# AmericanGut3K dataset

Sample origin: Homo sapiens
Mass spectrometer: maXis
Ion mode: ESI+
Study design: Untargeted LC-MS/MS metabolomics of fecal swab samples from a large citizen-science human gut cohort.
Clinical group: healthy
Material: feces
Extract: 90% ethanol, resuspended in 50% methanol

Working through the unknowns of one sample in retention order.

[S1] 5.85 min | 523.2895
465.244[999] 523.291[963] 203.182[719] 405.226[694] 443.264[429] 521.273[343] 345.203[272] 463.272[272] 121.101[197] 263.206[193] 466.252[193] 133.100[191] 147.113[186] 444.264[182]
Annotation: Ion C26H44NaO9+, likely [M+Na]+ of C26H44O9; structure open.
Assigned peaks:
  523.291 precursor
  466.252 C23H39NaO8+•
  465.244 C23H38NaO8+ loss of C3H6O
  443.264 C23H39O8+ loss of C3H5NaO
  345.203 C19H30NaO4+
  121.101 C9H13+

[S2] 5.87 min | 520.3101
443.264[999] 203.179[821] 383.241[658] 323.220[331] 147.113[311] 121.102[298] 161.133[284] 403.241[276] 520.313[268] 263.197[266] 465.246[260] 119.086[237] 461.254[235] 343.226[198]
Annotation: Ion formula probably C25H46NO10+. This scan alone may not settle the call.
Assigned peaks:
  520.313 precursor
  443.264 C23H39O8+ loss of C2H7NO2
  383.241 C21H35O6+
  343.226 C22H31O3+
  323.220 C19H31O4+
  203.179 C15H23+
  161.133 C12H17+
  119.086 C9H11+

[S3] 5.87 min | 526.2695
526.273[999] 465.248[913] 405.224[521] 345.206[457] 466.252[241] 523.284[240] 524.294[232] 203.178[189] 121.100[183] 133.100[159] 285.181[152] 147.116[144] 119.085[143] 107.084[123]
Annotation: Small ions: 121.100 C9H13+, 119.085 C9H11+.

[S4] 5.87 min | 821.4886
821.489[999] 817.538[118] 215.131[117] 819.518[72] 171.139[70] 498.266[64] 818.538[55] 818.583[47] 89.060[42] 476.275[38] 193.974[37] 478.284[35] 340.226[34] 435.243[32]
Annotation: Ion formula probably C39H74NaO16+. Another ion of the same compound would help confirm this.

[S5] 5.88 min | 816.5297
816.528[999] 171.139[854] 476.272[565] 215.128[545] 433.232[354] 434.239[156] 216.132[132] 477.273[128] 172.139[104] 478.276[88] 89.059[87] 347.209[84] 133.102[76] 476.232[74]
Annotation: Ion formula probably C39H78NO16+. This scan alone may not settle the call.
Assigned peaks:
  816.528 precursor
  476.272 C19H42NO12+
  476.232 C18H38NO13+
  433.232 C20H35NO9+•
  215.128 C11H19O4+
  171.139 C10H19O2+
  133.102 C10H13+
  89.059 C4H9O2+

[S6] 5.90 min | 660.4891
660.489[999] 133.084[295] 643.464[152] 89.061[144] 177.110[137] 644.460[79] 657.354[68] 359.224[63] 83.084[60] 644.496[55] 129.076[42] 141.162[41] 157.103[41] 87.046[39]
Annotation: Ion formula probably C32H70NO12+. This scan alone may not settle the call.

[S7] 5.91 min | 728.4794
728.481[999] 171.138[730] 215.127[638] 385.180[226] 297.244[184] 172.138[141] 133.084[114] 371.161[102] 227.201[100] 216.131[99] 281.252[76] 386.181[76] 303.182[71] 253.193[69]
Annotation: Ion formula probably C35H70NO14+.
Assigned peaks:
  728.481 precursor
  385.180 C26H25O3+
  297.244 C18H33O3+
  227.201 C14H27O2+
  215.127 C11H19O4+
  171.138 C10H19O2+

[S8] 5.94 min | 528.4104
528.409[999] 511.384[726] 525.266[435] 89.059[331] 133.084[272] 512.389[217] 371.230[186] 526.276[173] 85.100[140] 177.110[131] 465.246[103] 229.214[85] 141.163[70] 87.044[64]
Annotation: Ion C26H58NO9+, likely [M+NH4]+ of C26H54O9; structure open.
